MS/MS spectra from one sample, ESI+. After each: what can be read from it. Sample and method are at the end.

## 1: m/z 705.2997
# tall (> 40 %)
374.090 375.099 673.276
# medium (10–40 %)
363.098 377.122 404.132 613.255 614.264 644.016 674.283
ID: Formula candidates: C38H44F2N4O5P+ (score 0.84, explains 96%). If right, neutral C38H43F2N4O5P, [M+H]+. Retention time: 6.1 min.

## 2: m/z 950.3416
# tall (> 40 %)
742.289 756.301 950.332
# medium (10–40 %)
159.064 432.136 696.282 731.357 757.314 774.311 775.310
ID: Losses from the precursor: C6H8O6 to 774.311. Retention time: 5.1 min.

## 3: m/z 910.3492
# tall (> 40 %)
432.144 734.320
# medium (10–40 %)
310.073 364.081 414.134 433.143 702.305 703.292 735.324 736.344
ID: No confident match or formula. Retention time: 5.0 min.

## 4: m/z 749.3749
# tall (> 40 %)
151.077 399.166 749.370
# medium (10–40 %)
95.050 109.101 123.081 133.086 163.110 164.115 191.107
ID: Small ions: 133.086 C6H13O3+, 123.081 C8H11O+, 109.101 C8H13+. Retention time: 4.9 min.

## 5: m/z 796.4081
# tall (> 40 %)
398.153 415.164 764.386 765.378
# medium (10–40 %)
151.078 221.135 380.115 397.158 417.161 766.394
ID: Losses from the precursor: CH2O to 766.394. Retention time: 4.7 min.

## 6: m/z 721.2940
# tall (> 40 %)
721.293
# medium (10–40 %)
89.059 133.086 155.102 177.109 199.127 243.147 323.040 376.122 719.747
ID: Small ions: 133.086 C6H13O3+, 89.059 C4H9O2+. Retention time: 4.9 min.

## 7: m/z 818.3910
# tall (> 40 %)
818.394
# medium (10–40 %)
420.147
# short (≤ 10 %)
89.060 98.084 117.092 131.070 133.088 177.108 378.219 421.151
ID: Small ions: 131.070 C6H11O3+, 89.060 C4H9O2+. Retention time: 4.8 min.

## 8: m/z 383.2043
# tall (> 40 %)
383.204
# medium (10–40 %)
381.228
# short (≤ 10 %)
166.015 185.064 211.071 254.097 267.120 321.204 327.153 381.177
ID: Tentative composition C18H32NaO7+. A better scan would help confirm this. Retention time: 6.4 min.

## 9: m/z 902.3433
# tall (> 40 %)
302.068 376.110 377.114 405.142 [C20H23NO8+•]
# medium (10–40 %)
375.100 [C26H15O3+] 378.117 404.132 [C20H22NO8+] 597.263 [C25H43NO15+•] 658.281 725.327 [C43H49O10+]
ID: C44H56NO19+; most likely C44H55NO19 as [M+H]+. No structure assigned. A better scan would help confirm this. (p = 0.81). Retention time: 5.1 min.

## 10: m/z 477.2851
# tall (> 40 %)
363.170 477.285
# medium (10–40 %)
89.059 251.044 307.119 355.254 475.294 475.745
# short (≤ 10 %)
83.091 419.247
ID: Tentative composition C27H41O7+. Another ion of the same compound would help confirm this. Retention time: 6.5 min.

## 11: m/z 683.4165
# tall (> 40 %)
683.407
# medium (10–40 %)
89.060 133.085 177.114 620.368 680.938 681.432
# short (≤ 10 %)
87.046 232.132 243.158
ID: Small ions: 89.060 C4H9O2+. Retention time: 6.3 min.

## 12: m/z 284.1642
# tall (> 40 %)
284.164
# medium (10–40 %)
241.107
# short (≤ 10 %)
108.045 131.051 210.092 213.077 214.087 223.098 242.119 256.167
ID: C18H22NO2+; most likely C18H21NO2 as [M+H]+. No structure assigned. Retention time: 5.7 min.

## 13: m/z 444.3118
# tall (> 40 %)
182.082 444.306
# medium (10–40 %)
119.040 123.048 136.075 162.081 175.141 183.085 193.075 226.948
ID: C27H42NO4+; most likely C27H41NO4 as [M+H]+. No structure assigned. Retention time: 6.7 min.

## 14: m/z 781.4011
# tall (> 40 %)
749.377 [C40H53N4O10+] 750.380 [C40H54N4O10+•]
# medium (10–40 %)
151.075 [C9H11O2+] 191.106 [C12H15O2+] 399.169 [C25H23N2O3+] 731.366 [C40H51N4O9+]
# short (≤ 10 %)
95.049 [C6H7O+] 123.080 [C8H11O+] 163.111 [C11H15O+] 751.385
ID: [M+H]+ of C41H56N4O11; best candidate, uncertain: 25-O-Desacetyl rifabutin, COC1C=COC2(C)Oc3c(C)c(O)c4c(O)c(c(C=NN5CCN(C)CC5)c(O)c4c3C2=O)NC(=O)C(C)=CC=CC(C)C(O)C(C)C(O)C(C)C(O)C1C. (p = 0.67). Retention time: 4.8 min.
Candidates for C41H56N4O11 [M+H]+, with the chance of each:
  25-O-Desacetyl rifabutin, COC1C=COC2(C)Oc3c(C)c(O)c4c(O)c(c(C=NN5CCN(C)CC5)c(O)c4c3C2=O)NC(=O)C(C)=CC=CC(C)C(O)C(C)C(O)C(C)C(O)C1C: 67%
  something else: 33%

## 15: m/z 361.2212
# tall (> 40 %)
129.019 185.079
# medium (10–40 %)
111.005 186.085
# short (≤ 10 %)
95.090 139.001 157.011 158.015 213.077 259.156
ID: Tentative composition C18H33O7+. A better scan would help confirm this. Retention time: 6.4 min.

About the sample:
Species: Homo sapiens
Acquired on: maXis
Study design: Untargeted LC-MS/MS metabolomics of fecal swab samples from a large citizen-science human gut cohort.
Clinical group: unhealthy (not otherwise specified)
Extract: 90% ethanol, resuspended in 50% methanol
Material: feces
Project: AmericanGut3K dataset
Tags: Fecal
Repository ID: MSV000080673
